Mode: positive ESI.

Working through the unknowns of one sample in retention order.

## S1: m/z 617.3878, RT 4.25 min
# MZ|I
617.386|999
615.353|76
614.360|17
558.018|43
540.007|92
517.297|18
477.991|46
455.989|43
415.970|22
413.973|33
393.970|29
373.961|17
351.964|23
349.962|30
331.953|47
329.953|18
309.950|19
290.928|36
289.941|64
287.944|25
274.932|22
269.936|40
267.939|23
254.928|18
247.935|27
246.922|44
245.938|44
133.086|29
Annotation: Tentative composition C30H58NaO11+. A better scan would help confirm this.

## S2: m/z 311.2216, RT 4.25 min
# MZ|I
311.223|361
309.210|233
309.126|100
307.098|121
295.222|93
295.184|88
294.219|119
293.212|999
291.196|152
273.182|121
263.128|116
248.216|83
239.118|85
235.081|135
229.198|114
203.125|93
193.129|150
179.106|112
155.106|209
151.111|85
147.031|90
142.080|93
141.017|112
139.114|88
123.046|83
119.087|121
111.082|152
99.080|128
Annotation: Ion C18H31O4+, likely [M+H]+ of C18H30O4; structure open.

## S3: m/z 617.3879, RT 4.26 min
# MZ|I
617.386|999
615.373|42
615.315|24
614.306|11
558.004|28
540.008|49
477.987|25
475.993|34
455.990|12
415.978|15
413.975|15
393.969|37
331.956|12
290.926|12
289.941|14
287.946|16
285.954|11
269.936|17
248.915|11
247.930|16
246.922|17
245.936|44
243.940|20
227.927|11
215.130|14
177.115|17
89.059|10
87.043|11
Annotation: Tentative composition C30H58NaO11+. A better scan would help confirm this.

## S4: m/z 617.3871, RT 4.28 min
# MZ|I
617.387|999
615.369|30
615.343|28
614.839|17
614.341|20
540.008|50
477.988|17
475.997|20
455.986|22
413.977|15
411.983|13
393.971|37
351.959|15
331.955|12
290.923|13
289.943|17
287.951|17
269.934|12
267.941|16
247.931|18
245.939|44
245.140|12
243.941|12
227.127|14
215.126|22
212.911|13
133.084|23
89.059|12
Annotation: Tentative composition C30H58NaO11+. A better scan would help confirm this.

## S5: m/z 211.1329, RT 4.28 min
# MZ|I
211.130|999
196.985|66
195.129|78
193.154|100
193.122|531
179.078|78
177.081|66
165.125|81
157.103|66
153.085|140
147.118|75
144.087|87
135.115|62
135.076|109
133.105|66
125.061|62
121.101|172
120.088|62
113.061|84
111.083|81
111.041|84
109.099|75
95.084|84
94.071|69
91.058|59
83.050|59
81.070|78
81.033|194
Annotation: Precursor loses H2O to 193.122. Candidate ion formulas, none certain: C12H19O3+ 0.83. The first would be C12H18O3 as [M+H]+. If C12H19O3+: fragment formulas: 193.122 C12H17O2+, 121.101 C9H13+, 83.050 C5H7O+, 81.070 C6H9+, 81.033 C5H5O+.

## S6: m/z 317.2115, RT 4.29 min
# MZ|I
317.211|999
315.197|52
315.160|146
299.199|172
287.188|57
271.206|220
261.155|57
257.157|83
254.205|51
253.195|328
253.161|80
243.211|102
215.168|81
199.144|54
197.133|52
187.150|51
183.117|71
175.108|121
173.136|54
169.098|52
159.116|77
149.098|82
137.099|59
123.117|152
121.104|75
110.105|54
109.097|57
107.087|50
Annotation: Ion C20H29O3+, likely [M+H]+ of C20H28O3; structure open.

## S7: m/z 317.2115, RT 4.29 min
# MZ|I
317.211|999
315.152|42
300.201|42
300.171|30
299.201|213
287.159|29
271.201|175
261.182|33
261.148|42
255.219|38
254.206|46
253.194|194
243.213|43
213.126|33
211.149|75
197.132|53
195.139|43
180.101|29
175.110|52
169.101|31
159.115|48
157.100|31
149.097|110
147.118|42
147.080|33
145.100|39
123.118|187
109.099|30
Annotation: Ion C20H29O3+, likely [M+H]+ of C20H28O3; structure open.

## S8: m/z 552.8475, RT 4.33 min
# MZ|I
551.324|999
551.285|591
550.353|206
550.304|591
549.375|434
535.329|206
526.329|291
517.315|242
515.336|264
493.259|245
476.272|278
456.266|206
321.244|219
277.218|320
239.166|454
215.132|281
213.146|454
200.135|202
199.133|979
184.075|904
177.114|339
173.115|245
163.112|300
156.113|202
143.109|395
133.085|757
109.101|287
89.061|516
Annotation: Small ions: 163.112 C11H15O+, 156.113 C7H14N3O+, 109.101 C8H13+.

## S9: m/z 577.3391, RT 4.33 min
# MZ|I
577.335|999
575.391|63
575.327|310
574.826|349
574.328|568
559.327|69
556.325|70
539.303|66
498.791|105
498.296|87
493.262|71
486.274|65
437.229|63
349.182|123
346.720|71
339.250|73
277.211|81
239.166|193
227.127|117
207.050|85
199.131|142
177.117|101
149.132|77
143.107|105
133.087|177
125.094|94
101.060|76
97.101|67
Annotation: Tentative composition C32H49O9+. A better scan would help confirm this.

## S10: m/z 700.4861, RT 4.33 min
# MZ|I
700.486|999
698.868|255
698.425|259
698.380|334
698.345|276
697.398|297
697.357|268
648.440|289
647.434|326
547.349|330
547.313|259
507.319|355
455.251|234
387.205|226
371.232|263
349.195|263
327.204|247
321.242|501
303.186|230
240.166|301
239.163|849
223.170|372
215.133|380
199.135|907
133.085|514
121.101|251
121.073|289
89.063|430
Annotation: Small ions: 121.101 C9H13+.

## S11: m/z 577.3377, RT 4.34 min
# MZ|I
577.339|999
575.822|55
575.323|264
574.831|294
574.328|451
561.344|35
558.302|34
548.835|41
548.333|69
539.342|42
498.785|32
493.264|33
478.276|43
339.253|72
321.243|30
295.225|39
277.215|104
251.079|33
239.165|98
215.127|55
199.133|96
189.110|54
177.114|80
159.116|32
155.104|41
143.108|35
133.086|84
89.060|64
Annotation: Tentative composition C32H49O9+. A better scan would help confirm this.

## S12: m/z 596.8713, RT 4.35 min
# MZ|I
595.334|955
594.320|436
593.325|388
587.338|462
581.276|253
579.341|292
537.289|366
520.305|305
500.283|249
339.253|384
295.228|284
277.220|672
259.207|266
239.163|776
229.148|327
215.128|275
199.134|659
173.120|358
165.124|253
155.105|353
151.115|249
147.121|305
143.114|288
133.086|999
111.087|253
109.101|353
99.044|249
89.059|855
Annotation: Small ions: 109.101 C8H13+, 99.044 C5H7O2+.

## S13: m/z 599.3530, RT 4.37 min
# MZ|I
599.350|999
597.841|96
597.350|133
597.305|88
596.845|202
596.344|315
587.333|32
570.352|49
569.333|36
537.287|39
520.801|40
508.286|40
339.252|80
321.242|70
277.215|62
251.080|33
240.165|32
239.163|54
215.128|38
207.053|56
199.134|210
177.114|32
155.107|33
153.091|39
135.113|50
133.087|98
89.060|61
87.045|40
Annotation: Small ions: 89.060 C4H9O2+.

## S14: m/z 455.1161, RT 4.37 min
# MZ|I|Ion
455.112|338|C19H24ClN4O5S+ precursor
453.280|78|
453.248|90|
439.245|50|
439.112|48|
438.117|44|
437.101|40|
326.103|113|
302.105|92|
300.111|144|C13H19ClN3O3+
287.018|415|C9H8ClN4O5+
286.027|136|
285.021|999|C10H10ClN4O2S+
284.089|42|
283.104|52|
282.100|300|C13H17ClN3O2+
278.146|40|
274.142|46|
245.139|42|C13H17N4O+
175.152|40|
163.112|44|C11H15O+
156.012|554|C6H6NO2S+
132.013|79|
130.018|151|
111.083|58|
108.041|84|
91.054|48|C7H7+
89.058|50|
Annotation: Ion C19H24ClN4O5S+, likely [M+H]+ of C19H23ClN4O5S; structure open. Estimated probability 0.78.
Chance of each structure for C19H23ClN4O5S [M+H]+: O=C(O)CCCCCCCC(=O)Nc1ccc(S(=O)(=O)Nc2ccc(Cl)nn2)cc1 (in silico), p=0.18; something else, p=0.82

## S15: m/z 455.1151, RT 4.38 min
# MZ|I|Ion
455.116|315|C19H24ClN4O5S+ precursor
453.244|117|
452.255|31|
439.233|57|
326.106|139|
300.109|131|
288.021|62|
287.015|273|
286.022|67|
285.021|999|C10H10ClN4O2S+
284.097|90|C13H19ClN3S+
282.102|320|
278.140|43|
156.011|448|C6H6NO2S+
130.017|164|C4H5ClN3+
Annotation: Ion C19H24ClN4O5S+, likely [M+H]+ of C19H23ClN4O5S; structure open. Estimated probability 0.80.
Chance of each structure for C19H23ClN4O5S [M+H]+: O=C(O)CCCCCCCC(=O)Nc1ccc(S(=O)(=O)Nc2ccc(Cl)nn2)cc1 (in silico), p=0.18; something else, p=0.82
